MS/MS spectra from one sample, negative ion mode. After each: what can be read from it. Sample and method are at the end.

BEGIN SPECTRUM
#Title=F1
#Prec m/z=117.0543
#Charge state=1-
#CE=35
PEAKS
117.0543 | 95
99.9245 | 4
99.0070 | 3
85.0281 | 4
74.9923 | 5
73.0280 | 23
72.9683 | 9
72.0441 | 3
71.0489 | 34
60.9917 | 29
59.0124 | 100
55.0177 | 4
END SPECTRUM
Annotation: Neutral losses: CH2O2 to 71.0489, C4H8 to 60.9917. tR 170 s.

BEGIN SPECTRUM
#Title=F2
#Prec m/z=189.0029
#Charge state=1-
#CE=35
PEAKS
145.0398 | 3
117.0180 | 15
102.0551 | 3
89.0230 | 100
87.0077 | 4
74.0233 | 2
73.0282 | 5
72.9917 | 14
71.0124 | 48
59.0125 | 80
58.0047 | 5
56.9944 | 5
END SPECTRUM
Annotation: Ion formula probably C6H5O7-. A better scan would help confirm this. tR 218 s.

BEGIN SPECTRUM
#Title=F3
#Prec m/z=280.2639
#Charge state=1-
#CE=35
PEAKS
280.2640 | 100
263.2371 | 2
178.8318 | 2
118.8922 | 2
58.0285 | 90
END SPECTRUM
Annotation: Ion formula probably C18H34NO-. tR 161 s.

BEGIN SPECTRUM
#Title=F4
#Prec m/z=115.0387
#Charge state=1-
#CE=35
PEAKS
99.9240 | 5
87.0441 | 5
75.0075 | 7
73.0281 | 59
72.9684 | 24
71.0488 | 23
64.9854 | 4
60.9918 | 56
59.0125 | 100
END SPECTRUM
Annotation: Neutral losses: C2H2O to 73.0281. The spectrum may be mixed. tR 192 s.

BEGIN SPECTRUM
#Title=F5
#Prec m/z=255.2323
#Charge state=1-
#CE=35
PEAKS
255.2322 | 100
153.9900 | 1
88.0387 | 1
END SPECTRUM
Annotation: Composition C16H31O2-; not identified further. A better scan would help confirm this. tR 198 s.

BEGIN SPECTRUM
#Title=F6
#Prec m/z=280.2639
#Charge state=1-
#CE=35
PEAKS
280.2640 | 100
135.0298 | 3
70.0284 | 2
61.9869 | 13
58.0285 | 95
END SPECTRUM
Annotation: Composition C18H34NO-; not identified further. tR 186 s.

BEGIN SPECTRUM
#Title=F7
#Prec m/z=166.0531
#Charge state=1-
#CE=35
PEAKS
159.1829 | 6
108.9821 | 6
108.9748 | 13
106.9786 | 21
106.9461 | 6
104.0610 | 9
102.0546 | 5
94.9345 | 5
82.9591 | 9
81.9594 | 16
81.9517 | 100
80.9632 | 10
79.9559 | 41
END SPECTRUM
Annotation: Reads as inorganic or metal-containing ion. (p = 0.80). tR 221 s.

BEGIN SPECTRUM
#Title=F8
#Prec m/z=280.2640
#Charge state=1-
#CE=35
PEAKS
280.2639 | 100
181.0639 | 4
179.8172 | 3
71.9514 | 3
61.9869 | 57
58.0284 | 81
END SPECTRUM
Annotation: Ion formula probably C18H34NO-. tR 211 s.

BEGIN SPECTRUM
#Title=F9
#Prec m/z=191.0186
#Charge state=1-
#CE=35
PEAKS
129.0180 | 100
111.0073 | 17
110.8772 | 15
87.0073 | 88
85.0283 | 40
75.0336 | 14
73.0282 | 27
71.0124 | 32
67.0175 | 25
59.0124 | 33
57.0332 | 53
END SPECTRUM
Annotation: Composition C6H7O7-; not identified further. tR 211 s.

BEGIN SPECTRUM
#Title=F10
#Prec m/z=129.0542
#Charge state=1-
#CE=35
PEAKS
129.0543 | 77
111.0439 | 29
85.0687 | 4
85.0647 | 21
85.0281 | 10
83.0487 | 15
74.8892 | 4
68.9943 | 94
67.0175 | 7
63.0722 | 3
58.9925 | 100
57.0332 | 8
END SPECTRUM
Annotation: Unknown. The spectrum may be mixed. tR 164 s.

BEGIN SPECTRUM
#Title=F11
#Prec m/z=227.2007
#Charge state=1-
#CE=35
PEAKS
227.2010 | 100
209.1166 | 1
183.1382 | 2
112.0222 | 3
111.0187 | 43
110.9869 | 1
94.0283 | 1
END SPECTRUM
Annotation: Ion formula probably C14H27O2-. tR 189 s.

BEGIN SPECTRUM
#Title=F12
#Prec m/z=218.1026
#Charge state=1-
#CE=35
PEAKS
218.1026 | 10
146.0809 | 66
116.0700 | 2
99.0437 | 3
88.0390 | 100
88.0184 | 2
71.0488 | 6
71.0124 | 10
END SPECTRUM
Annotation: [M-H]- of C9H17NO5: pantothenic acid, CC(C)(CO)C(O)C(=O)NCCC(=O)O. tR 208 s.

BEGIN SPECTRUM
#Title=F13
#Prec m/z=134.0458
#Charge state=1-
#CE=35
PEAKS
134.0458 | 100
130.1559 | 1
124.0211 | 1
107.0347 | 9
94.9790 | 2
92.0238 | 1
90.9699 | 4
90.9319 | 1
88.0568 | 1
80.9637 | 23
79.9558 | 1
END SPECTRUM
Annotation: Neutral losses: HCN to 107.0347. Fragments with one fitting formula: 107.0347 C3H7O4-. tR 205 s.

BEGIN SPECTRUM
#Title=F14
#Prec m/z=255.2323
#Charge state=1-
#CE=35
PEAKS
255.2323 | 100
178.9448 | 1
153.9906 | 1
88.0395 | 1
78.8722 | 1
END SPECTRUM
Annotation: Composition C16H31O2-; not identified further. tR 224 s.

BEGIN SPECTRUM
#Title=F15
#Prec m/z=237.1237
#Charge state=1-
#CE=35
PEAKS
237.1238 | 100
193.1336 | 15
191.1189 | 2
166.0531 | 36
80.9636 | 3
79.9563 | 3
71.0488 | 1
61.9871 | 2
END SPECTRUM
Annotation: Ion formula probably C12H17N2O3-. A better scan would help confirm this. tR 167 s.

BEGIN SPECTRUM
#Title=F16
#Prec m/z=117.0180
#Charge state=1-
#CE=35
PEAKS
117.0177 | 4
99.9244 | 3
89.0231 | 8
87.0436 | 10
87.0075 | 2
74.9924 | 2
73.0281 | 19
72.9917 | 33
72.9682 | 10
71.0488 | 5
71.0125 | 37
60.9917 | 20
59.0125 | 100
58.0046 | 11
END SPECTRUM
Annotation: Neutral losses: CO2 to 73.0281, CH2O2 to 71.0125. tR 221 s.

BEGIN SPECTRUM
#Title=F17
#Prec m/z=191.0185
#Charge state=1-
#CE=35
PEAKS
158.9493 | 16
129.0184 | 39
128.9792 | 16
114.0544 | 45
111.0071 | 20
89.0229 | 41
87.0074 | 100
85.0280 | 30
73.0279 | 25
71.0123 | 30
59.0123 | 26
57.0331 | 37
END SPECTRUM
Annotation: Composition C6H7O7-; not identified further. tR 186 s.

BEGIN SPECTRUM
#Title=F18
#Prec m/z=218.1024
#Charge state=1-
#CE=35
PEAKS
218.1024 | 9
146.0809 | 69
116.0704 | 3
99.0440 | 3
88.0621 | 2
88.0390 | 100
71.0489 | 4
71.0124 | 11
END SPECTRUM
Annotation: Composition C9H16NO5-; not identified further. tR 183 s.

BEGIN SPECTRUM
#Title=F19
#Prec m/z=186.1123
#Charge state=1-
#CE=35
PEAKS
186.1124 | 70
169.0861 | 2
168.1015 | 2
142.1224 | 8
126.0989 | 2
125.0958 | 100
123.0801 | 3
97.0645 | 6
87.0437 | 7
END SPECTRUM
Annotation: Composition C9H16NO3-; not identified further. A better scan would help confirm this. tR 164 s.

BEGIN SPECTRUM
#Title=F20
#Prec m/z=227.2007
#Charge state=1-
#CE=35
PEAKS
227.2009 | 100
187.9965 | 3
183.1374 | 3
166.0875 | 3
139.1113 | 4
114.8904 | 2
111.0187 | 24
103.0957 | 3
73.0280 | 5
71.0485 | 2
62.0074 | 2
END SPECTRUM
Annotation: Ion formula probably C14H27O2-. A better scan would help confirm this. tR 221 s.

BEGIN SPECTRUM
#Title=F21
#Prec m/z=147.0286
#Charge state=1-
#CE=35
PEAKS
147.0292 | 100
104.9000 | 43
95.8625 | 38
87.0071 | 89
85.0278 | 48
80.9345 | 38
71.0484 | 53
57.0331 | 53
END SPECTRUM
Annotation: Composition C5H7O5-; not identified further. A better scan would help confirm this. The spectrum may be mixed. tR 195 s.

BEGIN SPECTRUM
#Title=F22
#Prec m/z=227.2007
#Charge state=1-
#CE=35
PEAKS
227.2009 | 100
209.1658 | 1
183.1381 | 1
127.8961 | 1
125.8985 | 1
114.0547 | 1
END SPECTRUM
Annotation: Ion formula probably C14H27O2-. A better scan would help confirm this. tR 161 s.

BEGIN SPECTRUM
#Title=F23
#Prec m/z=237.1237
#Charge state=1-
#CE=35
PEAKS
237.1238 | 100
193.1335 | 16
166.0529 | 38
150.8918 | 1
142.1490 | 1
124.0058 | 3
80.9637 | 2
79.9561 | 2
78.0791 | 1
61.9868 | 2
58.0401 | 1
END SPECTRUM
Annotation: Ion formula probably C12H17N2O3-. A better scan would help confirm this. tR 198 s.

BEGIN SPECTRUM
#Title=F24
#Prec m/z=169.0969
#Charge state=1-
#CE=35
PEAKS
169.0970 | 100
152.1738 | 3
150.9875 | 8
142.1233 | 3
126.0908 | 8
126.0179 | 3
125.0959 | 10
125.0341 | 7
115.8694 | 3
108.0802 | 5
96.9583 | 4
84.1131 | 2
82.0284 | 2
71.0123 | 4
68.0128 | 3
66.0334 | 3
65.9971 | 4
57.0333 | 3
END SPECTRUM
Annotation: Ion formula probably C8H13N2O2-. This spectrum alone may not be enough to confirm it. tR 167 s.

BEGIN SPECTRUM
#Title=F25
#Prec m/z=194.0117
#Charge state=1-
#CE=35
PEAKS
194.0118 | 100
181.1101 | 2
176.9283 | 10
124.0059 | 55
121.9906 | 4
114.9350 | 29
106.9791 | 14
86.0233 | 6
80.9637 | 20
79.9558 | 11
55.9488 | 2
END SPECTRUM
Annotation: C5H8NO5S-; most likely C5H9NO5S as [M-H]-. No structure assigned. tR 180 s.

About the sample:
Source: Mus musculus
MS platform: Thermo Q Exactive Orbitrap
Preparation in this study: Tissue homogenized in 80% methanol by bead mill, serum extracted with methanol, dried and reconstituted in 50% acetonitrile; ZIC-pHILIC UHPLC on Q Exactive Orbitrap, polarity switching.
Treatment: 13C-glucose infusion of dam for 3 hours
Time: embryonic day 10
Health: normal pregnancy (euglycemic)
Genotype: wild type dam
Material: fetal brain
Data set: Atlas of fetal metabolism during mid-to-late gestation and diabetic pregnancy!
